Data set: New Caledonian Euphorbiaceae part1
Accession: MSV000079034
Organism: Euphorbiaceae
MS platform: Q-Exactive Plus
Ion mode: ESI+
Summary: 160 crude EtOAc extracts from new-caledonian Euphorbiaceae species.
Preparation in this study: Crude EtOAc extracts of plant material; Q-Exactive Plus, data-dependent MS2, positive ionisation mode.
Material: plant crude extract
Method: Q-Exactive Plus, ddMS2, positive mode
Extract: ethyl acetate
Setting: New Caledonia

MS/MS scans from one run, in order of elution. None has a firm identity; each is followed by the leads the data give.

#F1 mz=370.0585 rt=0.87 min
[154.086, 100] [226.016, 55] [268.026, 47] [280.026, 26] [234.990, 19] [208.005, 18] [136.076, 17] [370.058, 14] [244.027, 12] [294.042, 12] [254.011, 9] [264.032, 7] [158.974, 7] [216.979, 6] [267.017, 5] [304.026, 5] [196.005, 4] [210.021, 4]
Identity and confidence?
Probably not a sample metabolite as such: iron adduct ion, FeC14H20NO7+.

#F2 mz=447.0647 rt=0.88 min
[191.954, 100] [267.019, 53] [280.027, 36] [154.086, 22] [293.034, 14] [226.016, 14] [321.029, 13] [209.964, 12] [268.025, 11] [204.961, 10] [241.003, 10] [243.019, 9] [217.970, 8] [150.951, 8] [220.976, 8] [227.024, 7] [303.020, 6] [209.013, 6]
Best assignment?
Probably not a sample metabolite as such: iron adduct ion, FeC16H25NO8S+.

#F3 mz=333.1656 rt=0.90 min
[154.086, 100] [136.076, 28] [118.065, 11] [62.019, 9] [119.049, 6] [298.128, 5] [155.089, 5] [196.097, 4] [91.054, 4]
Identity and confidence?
Fragments with one fitting formula: 154.086 C8H12NO2+, 136.076 C8H10NO+, 118.065 C8H8N+.

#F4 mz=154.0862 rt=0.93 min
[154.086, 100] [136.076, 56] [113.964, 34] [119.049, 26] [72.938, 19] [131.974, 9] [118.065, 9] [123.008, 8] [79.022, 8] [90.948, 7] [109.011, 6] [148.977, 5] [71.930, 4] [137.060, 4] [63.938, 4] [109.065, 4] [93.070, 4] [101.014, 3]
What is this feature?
Fragments with one fitting formula: 136.076 C8H10NO+, 109.065 C7H9O+, 93.070 C7H9+.

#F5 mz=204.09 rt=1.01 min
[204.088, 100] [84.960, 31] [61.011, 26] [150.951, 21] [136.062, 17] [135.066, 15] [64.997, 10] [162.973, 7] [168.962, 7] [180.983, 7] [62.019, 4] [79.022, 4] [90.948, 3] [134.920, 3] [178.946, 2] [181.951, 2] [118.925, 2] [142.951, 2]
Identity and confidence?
Unassigned.

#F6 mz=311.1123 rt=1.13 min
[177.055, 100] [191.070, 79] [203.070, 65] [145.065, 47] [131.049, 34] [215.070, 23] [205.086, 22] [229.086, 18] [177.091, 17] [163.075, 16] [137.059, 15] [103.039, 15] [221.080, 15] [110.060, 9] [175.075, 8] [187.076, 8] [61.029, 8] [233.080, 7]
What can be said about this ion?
Fragments with one fitting formula: 110.060 C6H8NO+, 103.039 C4H7O3+, 61.029 C2H5O2+.

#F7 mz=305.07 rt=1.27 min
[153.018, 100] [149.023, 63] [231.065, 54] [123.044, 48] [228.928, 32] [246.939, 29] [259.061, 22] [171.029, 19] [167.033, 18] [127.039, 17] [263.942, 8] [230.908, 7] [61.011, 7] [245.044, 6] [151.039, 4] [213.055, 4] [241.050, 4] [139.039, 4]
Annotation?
Fragments with one fitting formula: 171.029 C7H7O5+, 127.039 C6H7O3+, 123.044 C7H7O2+.

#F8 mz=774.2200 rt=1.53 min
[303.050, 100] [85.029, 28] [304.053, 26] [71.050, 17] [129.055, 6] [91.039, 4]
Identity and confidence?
[M+H]+ of C33H40O21; a weak lead is Quercetin 3-galactoside-7-neohesperidoside, CC1OC(OC2C(Oc3cc(O)c4c(=O)c(OC5OC(CO)C(O)C(O)C5O)c(-c5ccc(O)c(O)c5)oc4c3)OC(CO)C(O)C2O)C(O)C(O)C1O or something close to it. What was isolated is the M+1 isotope of that ion.

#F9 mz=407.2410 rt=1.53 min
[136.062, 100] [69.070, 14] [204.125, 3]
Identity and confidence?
Fragments with one fitting formula: 136.062 C5H6N5+, 69.070 C5H9+.

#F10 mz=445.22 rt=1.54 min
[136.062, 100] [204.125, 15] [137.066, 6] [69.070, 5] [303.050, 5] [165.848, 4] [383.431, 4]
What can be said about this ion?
Fragments with one fitting formula: 136.062 C5H6N5+, 69.070 C5H9+.

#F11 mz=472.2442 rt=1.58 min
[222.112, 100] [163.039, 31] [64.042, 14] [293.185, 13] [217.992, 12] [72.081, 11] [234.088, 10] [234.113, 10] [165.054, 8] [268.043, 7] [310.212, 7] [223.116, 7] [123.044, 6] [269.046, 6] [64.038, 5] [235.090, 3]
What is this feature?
Fragments with one fitting formula: 123.044 C7H7O2+, 72.081 C4H10N+.

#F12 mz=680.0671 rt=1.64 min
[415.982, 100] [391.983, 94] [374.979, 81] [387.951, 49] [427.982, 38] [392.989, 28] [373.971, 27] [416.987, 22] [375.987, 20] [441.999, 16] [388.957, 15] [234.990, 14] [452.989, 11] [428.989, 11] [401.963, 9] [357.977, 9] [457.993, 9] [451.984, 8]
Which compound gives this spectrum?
Reads as inorganic or metal-containing ion.

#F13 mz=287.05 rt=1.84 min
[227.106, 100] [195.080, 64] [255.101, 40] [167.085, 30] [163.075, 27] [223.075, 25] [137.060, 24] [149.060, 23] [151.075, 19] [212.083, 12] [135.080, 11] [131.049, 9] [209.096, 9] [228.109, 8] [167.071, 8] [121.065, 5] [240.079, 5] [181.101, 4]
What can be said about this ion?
No annotation.

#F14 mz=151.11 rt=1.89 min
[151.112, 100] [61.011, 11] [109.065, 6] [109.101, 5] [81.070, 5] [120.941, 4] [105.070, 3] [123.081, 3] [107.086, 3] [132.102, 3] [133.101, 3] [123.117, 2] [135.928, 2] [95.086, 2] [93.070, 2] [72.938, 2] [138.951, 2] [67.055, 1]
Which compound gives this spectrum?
Fragments with one fitting formula: 123.117 C9H15+, 123.081 C8H11O+, 109.101 C8H13+, 107.086 C8H11+, 105.070 C8H9+, 95.086 C7H11+, 93.070 C7H9+, 81.070 C6H9+.

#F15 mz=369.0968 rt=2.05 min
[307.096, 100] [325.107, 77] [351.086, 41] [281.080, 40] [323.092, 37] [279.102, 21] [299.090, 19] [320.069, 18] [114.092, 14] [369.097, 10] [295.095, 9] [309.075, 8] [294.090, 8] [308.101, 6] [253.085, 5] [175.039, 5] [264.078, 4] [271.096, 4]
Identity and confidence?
Fragments with one fitting formula: 114.092 C6H12NO+.
